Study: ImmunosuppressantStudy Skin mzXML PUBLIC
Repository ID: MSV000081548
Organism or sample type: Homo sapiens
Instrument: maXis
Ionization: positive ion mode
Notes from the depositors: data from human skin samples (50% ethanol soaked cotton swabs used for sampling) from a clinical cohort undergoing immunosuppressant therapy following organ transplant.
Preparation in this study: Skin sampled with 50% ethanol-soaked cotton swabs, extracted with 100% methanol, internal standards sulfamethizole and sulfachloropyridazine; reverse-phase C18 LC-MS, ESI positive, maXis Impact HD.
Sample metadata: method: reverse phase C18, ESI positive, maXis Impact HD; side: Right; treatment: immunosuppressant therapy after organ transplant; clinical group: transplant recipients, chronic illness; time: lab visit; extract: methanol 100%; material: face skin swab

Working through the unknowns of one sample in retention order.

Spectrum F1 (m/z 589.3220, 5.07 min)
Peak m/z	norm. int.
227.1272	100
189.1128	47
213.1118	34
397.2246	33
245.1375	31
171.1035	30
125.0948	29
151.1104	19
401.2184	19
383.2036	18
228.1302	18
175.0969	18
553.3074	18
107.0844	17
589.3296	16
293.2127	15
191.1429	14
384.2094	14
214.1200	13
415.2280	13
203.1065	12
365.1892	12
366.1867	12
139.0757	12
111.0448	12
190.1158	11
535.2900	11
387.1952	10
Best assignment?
Best ion formula, uncertain: C29H49O12+. Another ion of the same compound would help confirm this. Estimated probability 0.79.
Peak assignments: 535.2900 C29H43O9+; 401.2184 C20H33O8+; 397.2246 C21H33O7+; 293.2127 C18H29O3+; 245.1375 C12H21O5+; 227.1272 C12H19O4+; 213.1118 C11H17O4+; 203.1065 C13H15O2+; 191.1429 C13H19O+; 189.1128 C9H17O4+; 175.0969 C8H15O4+; 139.0757 C8H11O2+; 111.0448 C6H7O2+

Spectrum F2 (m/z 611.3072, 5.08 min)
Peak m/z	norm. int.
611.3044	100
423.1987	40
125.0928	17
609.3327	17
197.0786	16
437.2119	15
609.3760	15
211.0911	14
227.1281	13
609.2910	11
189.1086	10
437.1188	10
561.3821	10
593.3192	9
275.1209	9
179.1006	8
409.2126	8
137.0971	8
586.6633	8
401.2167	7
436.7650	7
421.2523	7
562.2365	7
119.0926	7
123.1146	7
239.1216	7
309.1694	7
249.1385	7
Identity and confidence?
Best ion formula, uncertain: C29H48NaO12+. This scan alone may not settle the call.

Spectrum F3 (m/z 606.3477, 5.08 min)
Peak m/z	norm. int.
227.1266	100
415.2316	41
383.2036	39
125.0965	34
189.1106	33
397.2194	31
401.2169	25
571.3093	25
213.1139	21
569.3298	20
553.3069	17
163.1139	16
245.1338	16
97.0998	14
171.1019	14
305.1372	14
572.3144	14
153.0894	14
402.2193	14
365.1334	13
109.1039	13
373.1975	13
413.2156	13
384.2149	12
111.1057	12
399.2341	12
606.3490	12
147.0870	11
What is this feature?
Ion formula C29H52NO12+; adduct and structure open. This scan alone may not settle the call. Estimated probability 0.96.
Peak assignments: 606.3490 precursor; 571.3093 C29H47O11+; 415.2316 C21H35O8+; 413.2156 C21H33O8+; 401.2169 C20H33O8+; 384.2149 C20H32O7+•; 365.1334 C14H23NO10+•; 305.1372 C17H21O5+; 245.1338 C19H17+; 227.1266 C12H19O4+; 213.1139 C14H15NO+•; 171.1019 C9H15O3+; 125.0965 C8H13O+

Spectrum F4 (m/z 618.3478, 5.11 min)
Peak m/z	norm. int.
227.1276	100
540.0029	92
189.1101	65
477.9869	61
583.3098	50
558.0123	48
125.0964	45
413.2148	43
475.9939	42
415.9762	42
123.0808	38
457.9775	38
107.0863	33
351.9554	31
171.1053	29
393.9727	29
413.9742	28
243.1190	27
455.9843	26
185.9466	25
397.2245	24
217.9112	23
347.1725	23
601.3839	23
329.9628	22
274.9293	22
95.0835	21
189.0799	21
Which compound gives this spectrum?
Best ion formula, uncertain: C30H52NO12+. Much of the strong signal is not assigned to this ion.

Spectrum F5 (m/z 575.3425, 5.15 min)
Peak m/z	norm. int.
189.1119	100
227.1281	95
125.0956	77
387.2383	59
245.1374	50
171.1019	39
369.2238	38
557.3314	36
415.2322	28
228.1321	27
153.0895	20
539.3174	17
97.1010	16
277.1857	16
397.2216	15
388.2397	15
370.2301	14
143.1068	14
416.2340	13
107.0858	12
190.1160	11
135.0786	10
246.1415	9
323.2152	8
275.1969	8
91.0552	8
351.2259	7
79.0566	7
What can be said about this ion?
Best ion formula, uncertain: C29H51O11+.
Peak assignments: 557.3314 C29H49O10+; 415.2322 C21H35O8+; 397.2216 C21H33O7+; 387.2383 C20H35O7+; 245.1374 C12H21O5+; 227.1281 C12H19O4+; 189.1119 C9H17O4+; 171.1019 C9H15O3+; 143.1068 C8H15O2+; 125.0956 C8H13O+; 107.0858 C8H11+; 97.1010 C7H13+; 91.0552 C7H7+

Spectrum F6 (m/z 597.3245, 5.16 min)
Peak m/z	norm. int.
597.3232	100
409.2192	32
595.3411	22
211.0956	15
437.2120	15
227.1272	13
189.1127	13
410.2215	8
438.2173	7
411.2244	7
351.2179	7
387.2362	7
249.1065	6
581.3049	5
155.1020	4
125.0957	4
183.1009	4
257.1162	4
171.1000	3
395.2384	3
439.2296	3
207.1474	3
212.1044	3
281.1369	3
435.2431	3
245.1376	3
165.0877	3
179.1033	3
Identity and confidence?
Best ion formula, uncertain: C29H50NaO11+.
Peak assignments: 597.3232 precursor; 439.2296 C21H36NaO8+; 437.2120 C21H34NaO8+; 409.2192 C20H34NaO7+; 395.2384 C20H36NaO6+; 351.2179 C20H31O5+; 227.1272 C12H19O4+; 212.1044 C11H16O4+•; 211.0956 C11H15O4+; 189.1127 C9H17O4+; 183.1009 C10H15O3+; 179.1033 C9H16NaO2+; 171.1000 C7H16NaO3+; 165.0877 C8H14NaO2+; 125.0957 C8H13O+

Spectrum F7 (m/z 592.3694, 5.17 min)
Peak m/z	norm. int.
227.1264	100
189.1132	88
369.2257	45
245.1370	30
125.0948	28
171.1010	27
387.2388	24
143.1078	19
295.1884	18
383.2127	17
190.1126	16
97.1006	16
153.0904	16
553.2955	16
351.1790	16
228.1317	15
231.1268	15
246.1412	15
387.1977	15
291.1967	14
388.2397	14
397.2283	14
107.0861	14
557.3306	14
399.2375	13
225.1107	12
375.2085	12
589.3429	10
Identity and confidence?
C29H54NO11+; most likely C29H50O11 as [M+NH4]+. No structure assigned. Estimated probability 0.88.
Peak assignments: 557.3306 C29H49O10+; 399.2375 C21H35O7+; 387.2388 C20H35O7+; 369.2257 C20H33O6+; 291.1967 C18H27O3+; 245.1370 C12H21O5+; 231.1268 C14H17NO2+•; 227.1264 C12H19O4+; 189.1132 C9H17O4+; 171.1010 C9H15O3+; 153.0904 C9H13O2+; 143.1078 C8H15O2+; 107.0861 C8H11+; 97.1006 C7H13+

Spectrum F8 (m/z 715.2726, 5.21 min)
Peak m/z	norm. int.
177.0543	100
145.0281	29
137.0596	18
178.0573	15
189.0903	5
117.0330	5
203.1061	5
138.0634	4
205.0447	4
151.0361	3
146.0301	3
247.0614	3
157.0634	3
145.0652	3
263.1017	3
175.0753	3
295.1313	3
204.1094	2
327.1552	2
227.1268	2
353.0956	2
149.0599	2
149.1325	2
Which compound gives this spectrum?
Best ion formula, uncertain: C40H43O12+. Class: Dibenzylbutane lignans. Estimated probability 0.88.
Peak assignments: 203.1061 C13H15O2+; 189.0903 C12H13O2+; 177.0543 C10H9O3+; 145.0281 C9H5O2+; 137.0596 C8H9O2+; 117.0330 C8H5O+

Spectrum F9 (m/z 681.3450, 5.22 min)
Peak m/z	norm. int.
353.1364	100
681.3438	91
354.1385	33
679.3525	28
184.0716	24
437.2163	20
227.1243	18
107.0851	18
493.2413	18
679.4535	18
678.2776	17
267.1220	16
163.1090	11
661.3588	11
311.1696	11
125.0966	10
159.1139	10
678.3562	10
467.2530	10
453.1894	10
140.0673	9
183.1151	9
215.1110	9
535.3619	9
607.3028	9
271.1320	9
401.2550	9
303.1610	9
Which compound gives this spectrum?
Fragments with one fitting formula: 125.0966 C8H13O+, 107.0851 C8H11+. Formula: undetermined. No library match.

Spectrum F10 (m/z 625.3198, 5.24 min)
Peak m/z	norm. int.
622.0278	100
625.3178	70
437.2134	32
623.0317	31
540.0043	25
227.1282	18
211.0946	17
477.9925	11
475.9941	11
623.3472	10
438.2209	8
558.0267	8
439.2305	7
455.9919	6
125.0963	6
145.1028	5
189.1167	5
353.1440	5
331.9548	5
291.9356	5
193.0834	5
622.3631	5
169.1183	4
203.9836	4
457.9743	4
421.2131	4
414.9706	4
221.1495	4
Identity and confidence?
Ion formula C30H50NaO12+; adduct and structure open. Much of the strong signal is not assigned to this ion.

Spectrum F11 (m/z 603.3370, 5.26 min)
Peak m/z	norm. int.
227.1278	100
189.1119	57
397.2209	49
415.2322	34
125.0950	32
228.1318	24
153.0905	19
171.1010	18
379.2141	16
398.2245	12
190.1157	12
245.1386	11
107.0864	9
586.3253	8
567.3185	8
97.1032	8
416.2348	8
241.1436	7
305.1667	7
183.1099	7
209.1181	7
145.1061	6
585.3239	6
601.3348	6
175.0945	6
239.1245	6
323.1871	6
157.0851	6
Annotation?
Best ion formula, uncertain: C30H51O12+.
Peak assignments: 585.3239 C30H49O11+; 567.3185 C30H47O10+; 415.2322 C21H35O8+; 397.2209 C21H33O7+; 379.2141 C21H31O6+; 323.1871 C18H27O5+; 245.1386 C12H21O5+; 241.1436 C13H21O4+; 227.1278 C12H19O4+; 209.1181 C12H17O3+; 189.1119 C9H17O4+; 171.1010 C9H15O3+; 157.0851 C8H13O3+; 153.0905 C9H13O2+; 107.0864 C8H11+

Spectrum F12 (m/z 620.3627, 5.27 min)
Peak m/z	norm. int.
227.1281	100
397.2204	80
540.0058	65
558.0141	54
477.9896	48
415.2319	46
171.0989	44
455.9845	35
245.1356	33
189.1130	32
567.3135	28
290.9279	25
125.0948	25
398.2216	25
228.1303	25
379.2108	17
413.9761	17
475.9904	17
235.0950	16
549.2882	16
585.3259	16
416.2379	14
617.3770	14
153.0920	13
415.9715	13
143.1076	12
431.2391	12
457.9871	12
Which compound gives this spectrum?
Best ion formula, uncertain: C30H54NO12+.

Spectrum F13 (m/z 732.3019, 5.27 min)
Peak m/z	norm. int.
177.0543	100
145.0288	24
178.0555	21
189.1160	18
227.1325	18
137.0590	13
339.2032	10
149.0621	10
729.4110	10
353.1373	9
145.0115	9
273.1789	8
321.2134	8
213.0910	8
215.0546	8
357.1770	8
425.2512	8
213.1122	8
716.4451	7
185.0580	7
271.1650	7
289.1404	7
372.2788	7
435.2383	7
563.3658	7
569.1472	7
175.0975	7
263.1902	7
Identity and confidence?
C40H46NO12+; most likely C40H42O12 as [M+NH4]+. No structure assigned. This scan alone may not settle the call. Estimated probability 0.79.
Peak assignments: 435.2383 C24H35O7+; 425.2512 C23H37O7+; 357.1770 C14H29O10+; 353.1373 C21H21O5+; 339.2032 C15H31O8+; 215.0546 C9H11O6+; 213.1122 C11H17O4+; 213.0910 C14H13O2+; 189.1160 C12H15NO+•; 177.0543 C10H9O3+; 175.0975 C8H15O4+; 145.0288 C9H5O2+; 137.0590 C8H9O2+
Structure candidates for C40H42O12 [M+NH4]+, most likely first: COc1cc(C=CC(=O)OCC(Cc2ccc(O)c(OC)c2)C(COC(=O)C=Cc2ccc(O)c(OC)c2)Cc2ccc(O)c(OC)c2)ccc1O (27%); COc1ccc(C=CC(=O)OCC(Cc2ccc(O)c(OC)c2)C(COC(=O)C=Cc2ccc(O)c(OC)c2)Cc2ccc(O)c(OC)c2)cc1O (16%); COc1cc(C=CC(=O)Oc2ccc(CC(CO)C(CO)Cc3ccc(OC(=O)C=Cc4ccc(O)c(OC)c4)c(OC)c3)cc2OC)ccc1O (4%); none of these (53%)

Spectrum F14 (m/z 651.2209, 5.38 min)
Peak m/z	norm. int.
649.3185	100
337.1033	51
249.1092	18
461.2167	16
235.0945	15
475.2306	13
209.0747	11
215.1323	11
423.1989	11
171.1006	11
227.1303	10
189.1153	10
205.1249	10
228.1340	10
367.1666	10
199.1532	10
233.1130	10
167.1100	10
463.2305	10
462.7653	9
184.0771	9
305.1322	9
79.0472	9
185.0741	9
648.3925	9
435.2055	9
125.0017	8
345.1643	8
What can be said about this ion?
Ion formula C36H36NaO10+; adduct and structure open. This scan alone may not settle the call.

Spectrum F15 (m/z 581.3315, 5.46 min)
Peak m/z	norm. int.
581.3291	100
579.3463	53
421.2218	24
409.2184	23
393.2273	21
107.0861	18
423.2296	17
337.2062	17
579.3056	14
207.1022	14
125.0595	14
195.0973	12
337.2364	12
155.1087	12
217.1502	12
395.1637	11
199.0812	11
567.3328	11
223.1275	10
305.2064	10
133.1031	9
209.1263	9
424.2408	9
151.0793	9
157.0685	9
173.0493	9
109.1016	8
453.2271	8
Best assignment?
Fragments with one fitting formula: 109.1016 C8H13+, 107.0861 C8H11+. Formula: undetermined. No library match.

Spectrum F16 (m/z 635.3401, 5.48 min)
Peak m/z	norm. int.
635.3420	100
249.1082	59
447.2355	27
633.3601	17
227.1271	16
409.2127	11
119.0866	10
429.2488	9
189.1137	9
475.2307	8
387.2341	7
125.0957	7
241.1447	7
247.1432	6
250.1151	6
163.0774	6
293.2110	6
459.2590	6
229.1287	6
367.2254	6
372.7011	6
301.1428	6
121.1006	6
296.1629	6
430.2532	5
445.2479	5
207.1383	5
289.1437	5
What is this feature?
Fragments with one fitting formula: 121.1006 C9H13+, 119.0866 C9H11+. Formula: undetermined. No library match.

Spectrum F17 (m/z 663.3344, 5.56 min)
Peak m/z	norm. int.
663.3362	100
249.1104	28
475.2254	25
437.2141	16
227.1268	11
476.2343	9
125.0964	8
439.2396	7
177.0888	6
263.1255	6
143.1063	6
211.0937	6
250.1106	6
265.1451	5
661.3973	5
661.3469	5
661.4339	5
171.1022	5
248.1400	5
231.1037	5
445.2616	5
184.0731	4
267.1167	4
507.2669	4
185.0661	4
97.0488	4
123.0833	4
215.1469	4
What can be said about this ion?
C33H52NaO12+; most likely C33H52O12 as [M+Na]+. No structure assigned. Another ion of the same compound would help confirm this. Estimated probability 0.83.
Peak assignments: 663.3362 precursor; 445.2616 C19H41O11+; 437.2141 C21H34NaO8+; 267.1167 C21H15+; 265.1451 C15H21O4+; 263.1255 C13H20NaO4+; 249.1104 C12H18NaO4+; 211.0937 C9H16NaO4+; 185.0661 C5H13O7+; 184.0731 C9H12O4+•; 177.0888 C9H14NaO2+; 171.1022 C9H15O3+; 143.1063 C8H15O2+; 125.0964 C8H13O+

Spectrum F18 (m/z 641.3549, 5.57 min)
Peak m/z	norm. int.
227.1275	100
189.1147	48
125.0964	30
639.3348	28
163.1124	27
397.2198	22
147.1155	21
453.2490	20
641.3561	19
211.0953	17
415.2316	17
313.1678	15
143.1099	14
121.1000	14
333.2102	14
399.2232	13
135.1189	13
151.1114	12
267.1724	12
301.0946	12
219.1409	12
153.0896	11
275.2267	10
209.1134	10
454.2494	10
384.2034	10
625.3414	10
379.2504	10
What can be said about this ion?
C33H53O12+; most likely C33H52O12 as [M+H]+. No structure assigned. This scan alone may not settle the call. Estimated probability 0.79.
Peak assignments: 641.3561 precursor; 453.2490 C24H37O8+; 415.2316 C21H35O8+; 399.2232 C17H35O10+; 397.2198 C21H33O7+; 379.2504 C22H35O5+; 227.1275 C12H19O4+; 211.0953 C11H15O4+; 163.1124 C11H15O+; 151.1114 C10H15O+; 125.0964 C8H13O+

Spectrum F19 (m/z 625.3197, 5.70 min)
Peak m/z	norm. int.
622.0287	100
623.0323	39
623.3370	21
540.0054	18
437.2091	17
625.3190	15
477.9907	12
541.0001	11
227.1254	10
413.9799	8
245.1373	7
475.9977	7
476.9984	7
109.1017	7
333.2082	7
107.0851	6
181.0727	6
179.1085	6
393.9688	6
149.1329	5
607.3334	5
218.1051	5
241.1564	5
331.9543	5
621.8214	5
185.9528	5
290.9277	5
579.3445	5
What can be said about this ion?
Best ion formula, uncertain: C30H50NaO12+. This scan alone may not settle the call. Much of the strong signal is not assigned to this ion.
